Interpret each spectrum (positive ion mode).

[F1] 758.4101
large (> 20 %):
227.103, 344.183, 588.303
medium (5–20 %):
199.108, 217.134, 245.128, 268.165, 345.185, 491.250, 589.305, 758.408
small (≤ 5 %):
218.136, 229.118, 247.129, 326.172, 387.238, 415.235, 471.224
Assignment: C37H56N7O10+; most likely C37H55N7O10 as [M+H]+. No structure assigned. Class: Carboxylic acids and derivatives. Retention 3.7 min.
Candidates for C37H55N7O10 [M+H]+, with the chance of each: CC(NC(=O)C(N)C(C)C)C(=O)N1CCCC1C(=O)NC(Cc1ccccc1)C(=O)N1CCCC1C(=O)NC(CCC(=O)O)C(=O)NC(C(=O)O)C(C)C (in silico) 22%; something else 78%
Assigned peaks: 758.408 = C37H56N7O10+ precursor; 268.165 = C13H22N3O3+; 245.128 = C14H17N2O2+; 217.134 = C13H17N2O+; 199.108 = C9H15N2O3+

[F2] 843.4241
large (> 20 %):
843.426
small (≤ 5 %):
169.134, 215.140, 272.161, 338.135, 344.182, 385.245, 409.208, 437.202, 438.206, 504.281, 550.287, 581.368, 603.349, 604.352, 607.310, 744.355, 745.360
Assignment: C38H60N8NaO12+; most likely C38H60N8O12 as [M+Na]+. No structure assigned. This ion alone may not settle the call. Retention 3.8 min.
Assigned peaks: 843.426 = C38H60N8NaO12+ precursor; 169.134 = C9H17N2O+

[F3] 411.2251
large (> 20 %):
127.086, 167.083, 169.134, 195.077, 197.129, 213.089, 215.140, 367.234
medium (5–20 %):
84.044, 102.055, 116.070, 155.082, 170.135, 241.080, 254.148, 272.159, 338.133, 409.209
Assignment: Losses from the precursor: CO2 to 367.234. Low-mass fragments fit 116.070 C5H10NO2+, 102.055 C4H8NO2+. Retention 3.8 min.

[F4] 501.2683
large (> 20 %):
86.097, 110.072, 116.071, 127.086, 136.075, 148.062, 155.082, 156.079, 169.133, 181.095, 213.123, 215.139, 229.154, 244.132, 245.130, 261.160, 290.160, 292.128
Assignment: Low-mass fragments fit 116.071 C5H10NO2+, 86.097 C5H12N+. Retention 3.7 min.

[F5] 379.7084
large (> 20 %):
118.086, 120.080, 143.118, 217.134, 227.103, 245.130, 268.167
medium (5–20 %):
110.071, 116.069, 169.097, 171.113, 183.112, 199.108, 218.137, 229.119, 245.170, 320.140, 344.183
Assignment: Low-mass fragments fit 118.086 C5H12NO2+, 116.069 C5H10NO2+. Retention 3.8 min.

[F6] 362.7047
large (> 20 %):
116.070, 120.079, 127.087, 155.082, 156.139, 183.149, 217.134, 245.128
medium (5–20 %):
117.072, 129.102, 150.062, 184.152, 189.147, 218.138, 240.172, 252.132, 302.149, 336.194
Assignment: Low-mass fragments fit 116.070 C5H10NO2+. Retention 3.9 min.

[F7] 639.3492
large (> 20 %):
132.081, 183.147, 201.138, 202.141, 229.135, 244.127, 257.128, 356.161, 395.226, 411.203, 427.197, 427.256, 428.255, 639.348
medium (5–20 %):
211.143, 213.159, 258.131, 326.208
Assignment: C33H47N6O7+; most likely C33H46N6O7 as [M+H]+. No structure assigned. A better scan would help confirm this. Retention 3.9 min.
Assigned peaks: 639.348 = C33H47N6O7+ precursor; 326.208 = C16H28N3O4+; 257.128 = C15H17N2O2+; 229.135 = C14H17N2O+; 213.159 = C11H21N2O2+; 211.143 = C11H19N2O2+; 201.138 = C13H17N2+; 132.081 = C9H10N+

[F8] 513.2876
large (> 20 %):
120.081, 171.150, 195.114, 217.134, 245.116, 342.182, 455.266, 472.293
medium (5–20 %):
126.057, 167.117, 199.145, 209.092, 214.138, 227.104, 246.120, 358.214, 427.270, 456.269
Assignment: Low-mass fragments fit 126.057 C6H8NO2+. Retention 3.9 min.

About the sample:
Source given for the study: environmental samples
MS platform: maXis
Preparation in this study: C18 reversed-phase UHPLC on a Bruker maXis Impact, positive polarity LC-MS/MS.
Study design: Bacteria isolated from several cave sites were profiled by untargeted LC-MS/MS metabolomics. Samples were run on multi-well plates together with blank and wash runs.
Setting: cave
Material: bacterial isolate
Study: Cave Bacteria Metabolic Profiling
Tags: Cave Bacteria
